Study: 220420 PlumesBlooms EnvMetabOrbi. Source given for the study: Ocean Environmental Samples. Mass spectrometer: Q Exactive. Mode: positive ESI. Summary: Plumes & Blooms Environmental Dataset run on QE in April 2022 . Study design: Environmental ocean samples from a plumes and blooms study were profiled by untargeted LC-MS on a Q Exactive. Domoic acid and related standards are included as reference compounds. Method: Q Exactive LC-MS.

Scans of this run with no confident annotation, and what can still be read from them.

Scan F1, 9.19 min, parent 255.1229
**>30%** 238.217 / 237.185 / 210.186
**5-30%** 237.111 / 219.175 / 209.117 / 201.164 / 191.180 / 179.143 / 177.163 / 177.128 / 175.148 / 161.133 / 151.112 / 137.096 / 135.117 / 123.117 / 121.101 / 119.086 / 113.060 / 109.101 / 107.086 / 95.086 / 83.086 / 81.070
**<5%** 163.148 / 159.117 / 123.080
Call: Composition C13H19O5+; not identified further. A better scan would help confirm this.

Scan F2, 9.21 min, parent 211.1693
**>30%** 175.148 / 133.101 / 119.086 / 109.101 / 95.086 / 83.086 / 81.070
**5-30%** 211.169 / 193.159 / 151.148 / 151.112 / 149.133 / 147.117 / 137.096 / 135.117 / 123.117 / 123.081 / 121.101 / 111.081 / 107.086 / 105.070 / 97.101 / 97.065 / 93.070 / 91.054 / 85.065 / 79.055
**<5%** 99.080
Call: Likely the lipid FA 13:1;O (C13H24O3, [M+H-H2O]+). (p = 0.72).
Assigned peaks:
  79.055 C6H7+
  81.070 C6H9+
  83.086 C6H11+
  85.065 C5H9O+
  91.054 C7H7+
  93.070 C7H9+
  95.086 C7H11+
  97.065 C6H9O+
  97.101 C7H13+
  105.070 C8H9+
  107.086 C8H11+
  109.101 C8H13+
  111.081 C7H11O+
  121.101 C9H13+ (loss of C4H10O2)
  123.081 C8H11O+ (loss of C5H12O)
  123.117 C9H15+ (loss of C4H8O2)
  133.101 C10H13+ (loss of C3H10O2)
  135.117 C10H15+ (loss of C3H8O2)
  137.096 C9H13O+ (loss of C4H10O)
  147.117 C11H15+ (loss of C2H8O2)
  149.133 C11H17+ (loss of C2H6O2)
  151.112 C10H15O+ (loss of C3H8O)
  151.148 C11H19+ (loss of C2H4O2)
  175.148 C13H19+ (loss of 2 H2O)
  193.159 C13H21O+ (loss of H2O)
  211.169 C13H23O2+ precursor

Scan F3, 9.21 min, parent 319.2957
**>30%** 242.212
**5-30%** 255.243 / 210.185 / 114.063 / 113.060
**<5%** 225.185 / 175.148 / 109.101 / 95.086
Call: Ion formula probably C17H39N2O3+. This ion alone may not settle the call. (p = 0.70).
Assigned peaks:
  113.060 C6H9O2+
  242.212 C14H28NO2+ (loss of C3H11NO)
  255.243 C15H31N2O+ (loss of C2H8O2)

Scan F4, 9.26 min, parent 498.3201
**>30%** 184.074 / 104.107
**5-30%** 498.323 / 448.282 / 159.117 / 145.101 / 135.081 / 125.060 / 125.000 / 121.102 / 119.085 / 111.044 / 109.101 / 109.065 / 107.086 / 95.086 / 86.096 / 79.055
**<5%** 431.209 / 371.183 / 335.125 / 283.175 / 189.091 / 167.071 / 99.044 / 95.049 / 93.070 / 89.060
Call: Tentatively the lipid LPC 15:0;O (C23H48NO8P, [M+H]+). (p = 0.82).
Assigned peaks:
  79.055 C6H7+
  86.096 C5H12N+
  89.060 C4H9O2+
  93.070 C7H9+
  95.049 C6H7O+
  95.086 C7H11+
  99.044 C5H7O2+
  104.107 C5H14NO+
  107.086 C8H11+
  109.065 C7H9O+
  109.101 C8H13+
  111.044 C6H7O2+
  119.085 C9H11+
  121.102 C9H13+
  125.000 C2H6O4P+
  125.060 C7H9O2+
  135.081 C9H11O+
  145.101 C11H13+
  159.117 C12H15+
  167.071 C9H11O3+
  184.074 C5H15NO4P+
  189.091 C12H13O2+
  371.183 C15H32O8P+
  448.282 C22H43NO6P+ (loss of CH6O2)
  498.323 C23H49NO8P+ precursor

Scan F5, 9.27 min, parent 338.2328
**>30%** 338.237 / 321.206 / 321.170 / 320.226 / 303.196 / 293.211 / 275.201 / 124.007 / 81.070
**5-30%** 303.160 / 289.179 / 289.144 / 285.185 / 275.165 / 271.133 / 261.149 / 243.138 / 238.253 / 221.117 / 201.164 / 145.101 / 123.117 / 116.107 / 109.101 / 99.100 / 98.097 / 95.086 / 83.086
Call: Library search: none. No confident formula. Mass differences fit NH3 to 321.206, H2O + NH3 to 303.196, CH3NO to 293.211. By mass alone: 145.101 C11H13+, 123.117 C9H15+, 116.107 C6H14NO+, 109.101 C8H13+, 98.097 C6H12N+, 95.086 C7H11+, 83.086 C6H11+, 81.070 C6H9+.

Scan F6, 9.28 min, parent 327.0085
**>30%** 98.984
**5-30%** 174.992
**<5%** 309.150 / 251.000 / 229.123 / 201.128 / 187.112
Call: Ion formula probably C9H19Cl3O4P+. (p = 0.80).
Chance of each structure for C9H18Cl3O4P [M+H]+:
  Tris(2-chloropropyl) phosphate, CC(Cl)COP(=O)(OCC(C)Cl)OCC(C)Cl: 0.37
  Tris(1-chloro-2-propyl)phosphate, CC(CCl)OP(=O)(OC(C)CCl)OC(C)CCl: 0.17
  bis(1-chloropropan-2-yl) 2-chloropropyl phosphate, CC(Cl)COP(=O)(OC(C)CCl)OC(C)CCl: 0.06
  1-chloropropan-2-yl bis(2-chloropropyl) phosphate, CC(Cl)COP(=O)(OCC(C)Cl)OC(C)CCl: 0.04
  Tris(3-chloropropyl) phosphate, O=P(OCCCCl)(OCCCCl)OCCCCl: 0.04
  not listed: 0.32

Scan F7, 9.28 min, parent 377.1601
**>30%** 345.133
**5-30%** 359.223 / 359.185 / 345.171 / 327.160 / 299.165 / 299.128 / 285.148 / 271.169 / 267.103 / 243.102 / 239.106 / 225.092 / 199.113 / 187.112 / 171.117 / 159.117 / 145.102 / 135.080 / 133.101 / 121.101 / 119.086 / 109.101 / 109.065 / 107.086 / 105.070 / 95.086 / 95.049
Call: Likely formula C20H24O7 ([M+H]+, ion C20H25O7+). (p = 0.80).
Assigned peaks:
  95.049 C6H7O+
  95.086 C7H11+
  105.070 C8H9+
  107.086 C8H11+
  109.065 C7H9O+
  109.101 C8H13+
  119.086 C9H11+
  121.101 C9H13+
  133.101 C10H13+
  135.080 C9H11O+
  145.102 C11H13+
  159.117 C12H15+
  171.117 C13H15+
  187.112 C13H15O+
  199.113 C14H15O+
  225.092 C15H13O2+
  239.106 C16H15O2+
  243.102 C15H15O3+
  267.103 C17H15O3+
  285.148 C18H21O3+ (loss of C2H4O4)
  299.128 C18H19O4+ (loss of C2H6O3)
  299.165 C19H23O3+ (loss of CH2O4)
  345.133 C19H21O6+ (loss of CH4O)
Chance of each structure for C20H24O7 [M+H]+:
  COC(=O)C(C)C1OC(=O)C=C2C1CC1OC(=O)C3(C)C4OC4CC2(C)C13: 0.18
  COC(=O)C(C)C1OC(=O)C=C2C1CC1OC(=O)C3(C)CC4OC4C2(C)C13: 0.08
  not listed: 0.74

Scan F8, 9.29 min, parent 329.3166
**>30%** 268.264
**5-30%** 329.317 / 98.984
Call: Tentatively N,N-dimethyl-3-(tetradecanoylamino)propan-1-amine oxide, CCCCCCCCCCCCCC(=O)NCCC[N+](C)(C)[O-] or a related isomer (C19H40N2O2, [M+H]+). Likely class: Fatty Acyls. (p = 0.57).
Assigned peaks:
  268.264 C17H34NO+ (loss of C2H7NO)
  329.317 C19H41N2O2+ precursor
Chance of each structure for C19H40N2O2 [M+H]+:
  N,N-dimethyl-3-(tetradecanoylamino)propan-1-amine oxide, CCCCCCCCCCCCCC(=O)NCCC[N+](C)(C)[O-]: 0.57
  not listed: 0.43

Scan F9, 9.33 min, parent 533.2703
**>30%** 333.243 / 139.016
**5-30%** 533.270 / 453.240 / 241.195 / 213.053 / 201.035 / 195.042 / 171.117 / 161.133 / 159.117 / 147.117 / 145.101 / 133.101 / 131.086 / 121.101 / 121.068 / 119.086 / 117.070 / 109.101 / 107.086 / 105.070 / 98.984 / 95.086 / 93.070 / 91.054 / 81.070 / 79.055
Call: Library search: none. Candidate ion formulas, none certain: C26H46O7PS+ (score 0.11, explains 100%). By mass alone: 171.117 C13H15+, 161.133 C12H17+, 159.117 C12H15+, 147.117 C11H15+, 145.101 C11H13+, 133.101 C10H13+, 131.086 C10H11+, 121.101 C9H13+, 119.086 C9H11+, 117.070 C9H9+, 109.101 C8H13+, 107.086 C8H11+, 105.070 C8H9+, 95.086 C7H11+, 93.070 C7H9+, 91.054 C7H7+, 81.070 C6H9+, 79.055 C6H7+.

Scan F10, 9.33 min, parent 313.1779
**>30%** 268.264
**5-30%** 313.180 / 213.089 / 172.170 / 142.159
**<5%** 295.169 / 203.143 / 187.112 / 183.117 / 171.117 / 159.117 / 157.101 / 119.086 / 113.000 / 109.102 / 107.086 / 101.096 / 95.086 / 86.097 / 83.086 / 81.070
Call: Ion formula probably C20H25O3+. Some main peaks are unassigned, so the spectrum may be mixed.

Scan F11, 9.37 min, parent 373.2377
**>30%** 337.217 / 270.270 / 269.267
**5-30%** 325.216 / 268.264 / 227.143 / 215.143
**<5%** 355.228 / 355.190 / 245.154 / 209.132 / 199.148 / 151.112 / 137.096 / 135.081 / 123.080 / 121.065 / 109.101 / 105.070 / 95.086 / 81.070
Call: Composition C23H33O4+; not identified further. Some main peaks are unassigned, so the spectrum may be mixed.

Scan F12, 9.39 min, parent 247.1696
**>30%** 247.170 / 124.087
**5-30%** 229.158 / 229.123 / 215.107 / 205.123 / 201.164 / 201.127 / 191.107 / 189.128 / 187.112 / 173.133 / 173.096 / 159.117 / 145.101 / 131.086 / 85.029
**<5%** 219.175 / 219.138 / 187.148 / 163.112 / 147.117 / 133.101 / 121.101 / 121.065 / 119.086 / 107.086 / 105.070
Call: Composition C16H23O2+; not identified further. A better scan would help confirm this.

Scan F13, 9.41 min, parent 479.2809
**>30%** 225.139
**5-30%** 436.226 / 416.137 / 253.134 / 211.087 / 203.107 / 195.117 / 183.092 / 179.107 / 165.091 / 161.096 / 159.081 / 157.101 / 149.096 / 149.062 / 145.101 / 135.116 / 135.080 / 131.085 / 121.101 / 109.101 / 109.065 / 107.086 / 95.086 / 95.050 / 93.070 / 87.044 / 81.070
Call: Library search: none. Candidate ion formulas, none certain: C31H35N4O+ (score 0.13, explains 83%). By mass alone: 165.091 C10H13O2+, 157.101 C12H13+, 149.096 C10H13O+, 145.101 C11H13+, 135.080 C9H11O+, 131.085 C10H11+, 121.101 C9H13+, 109.101 C8H13+, 109.065 C7H9O+, 107.086 C8H11+, 95.086 C7H11+, 95.050 C6H7O+, 93.070 C7H9+, 87.044 C4H7O2+, 81.070 C6H9+.

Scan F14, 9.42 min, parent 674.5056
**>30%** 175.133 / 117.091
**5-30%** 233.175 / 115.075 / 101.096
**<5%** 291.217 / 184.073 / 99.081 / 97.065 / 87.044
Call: Likely PPG (11), CC(O)COC(C)COC(C)COC(C)COC(C)COC(C)COC(C)COC(C)COC(C)COC(C)COC(C)CO (C33H68O12, [M+NH4]+). Likely class: Organooxygen compounds. (p = 0.71).
Assigned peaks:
  99.081 C6H11O+
  101.096 C6H13O+
  115.075 C6H11O2+
  117.091 C6H13O2+
  175.133 C9H19O3+
  233.175 C12H25O4+
Chance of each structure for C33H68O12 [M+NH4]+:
  PPG (11), CC(O)COC(C)COC(C)COC(C)COC(C)COC(C)COC(C)COC(C)COC(C)COC(C)COC(C)CO: 0.71
  not listed: 0.29

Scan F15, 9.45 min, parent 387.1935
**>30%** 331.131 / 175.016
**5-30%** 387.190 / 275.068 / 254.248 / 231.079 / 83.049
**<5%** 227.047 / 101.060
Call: Likely formula C21H26N2O5 ([M+H]+, ion C21H27N2O5+).
